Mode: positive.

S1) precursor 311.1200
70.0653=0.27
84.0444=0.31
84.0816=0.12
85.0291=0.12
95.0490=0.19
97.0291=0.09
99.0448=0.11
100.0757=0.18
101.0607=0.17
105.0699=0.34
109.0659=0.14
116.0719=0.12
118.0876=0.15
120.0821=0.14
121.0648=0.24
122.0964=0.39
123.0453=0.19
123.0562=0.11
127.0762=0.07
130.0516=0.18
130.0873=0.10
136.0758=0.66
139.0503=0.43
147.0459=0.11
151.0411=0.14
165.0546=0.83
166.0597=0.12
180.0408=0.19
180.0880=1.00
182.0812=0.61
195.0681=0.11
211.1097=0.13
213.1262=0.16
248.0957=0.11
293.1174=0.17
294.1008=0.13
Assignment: Tentative composition C14H19N2O6+. This scan alone may not settle the call. Estimated probability 0.53. Retention 31 s.
Peak assignments: 70.0653: C4H8N+ | 84.0444: C4H6NO+ | 84.0816: C5H10N+ | 85.0291: C4H5O2+ | 95.0490: C6H7O+ | 97.0291: C5H5O2+ | 99.0448: C5H7O2+ | 100.0757: C5H10NO+ | 101.0607: C5H9O2+ | 105.0699: C8H9+ | 109.0659: C7H9O+ | 116.0719: C5H10NO2+ | 118.0876: C5H12NO2+ | 120.0821: C8H10N+ | 121.0648: C8H9O+ | 122.0964: C8H12N+ | 123.0453: C7H7O2+ | 123.0562: C6H7N2O+ | 127.0762: C7H11O2+ | 130.0873: C6H12NO2+ | 136.0758: C8H10NO+ | 139.0503: C6H7N2O2+ | 165.0546: C9H9O3+ | 180.0880: C6H14NO5+ | 182.0812: C9H12NO3+ | 211.1097: C10H15N2O3+
Possible structures for C14H18N2O6 [M+H]+ (probability): Glutamyltyrosine, NC(CCC(=O)NC(Cc1ccc(O)cc1)C(=O)O)C(=O)O, p=13% | NC(=O)CCC(NC(Cc1ccc(O)cc1)C(=O)O)C(=O)O, p=6% | none of these, p=81%

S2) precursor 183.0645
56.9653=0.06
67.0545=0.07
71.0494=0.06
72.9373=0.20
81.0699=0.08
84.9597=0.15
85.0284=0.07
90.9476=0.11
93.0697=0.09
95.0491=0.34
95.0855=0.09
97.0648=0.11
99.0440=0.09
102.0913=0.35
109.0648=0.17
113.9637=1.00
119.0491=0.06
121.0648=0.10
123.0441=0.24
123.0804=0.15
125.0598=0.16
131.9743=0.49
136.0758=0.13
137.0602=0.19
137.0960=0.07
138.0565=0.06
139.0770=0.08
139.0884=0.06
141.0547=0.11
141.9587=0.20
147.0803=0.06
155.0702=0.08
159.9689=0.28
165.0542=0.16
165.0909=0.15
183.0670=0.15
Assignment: The ion is C9H11O4+. Much of the strong signal is not assigned to this ion. Retention 31 s.

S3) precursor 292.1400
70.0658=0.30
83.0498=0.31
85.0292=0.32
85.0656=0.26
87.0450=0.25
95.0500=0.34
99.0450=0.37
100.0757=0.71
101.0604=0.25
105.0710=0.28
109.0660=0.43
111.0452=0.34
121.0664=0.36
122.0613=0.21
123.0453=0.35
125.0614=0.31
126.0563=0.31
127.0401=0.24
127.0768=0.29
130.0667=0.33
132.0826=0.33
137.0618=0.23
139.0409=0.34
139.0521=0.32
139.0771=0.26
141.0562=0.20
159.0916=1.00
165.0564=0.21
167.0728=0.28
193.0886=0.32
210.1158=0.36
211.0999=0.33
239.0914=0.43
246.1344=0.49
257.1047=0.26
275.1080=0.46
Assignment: Precursor loses H2O + NH3 to 257.1047, CH2O2 to 246.1344. Small ions: 127.0768 C7H11O2+, 126.0563 C6H8NO2+, 111.0452 C6H7O2+, 109.0660 C7H9O+, 87.0450 C4H7O2+, 85.0292 C4H5O2+, 70.0658 C4H8N+. Possible markers: 70.0658 (proline immonium). Retention 31 s.

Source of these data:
Organism or sample type: Homo sapiens
MS platform: Q Exactive
Preparation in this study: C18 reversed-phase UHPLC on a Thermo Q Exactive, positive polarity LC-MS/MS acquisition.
Method: C18 RP-UHPLC, positive mode, Q Exactive
Material: feces
Data set: ONR HumanStudy
Repository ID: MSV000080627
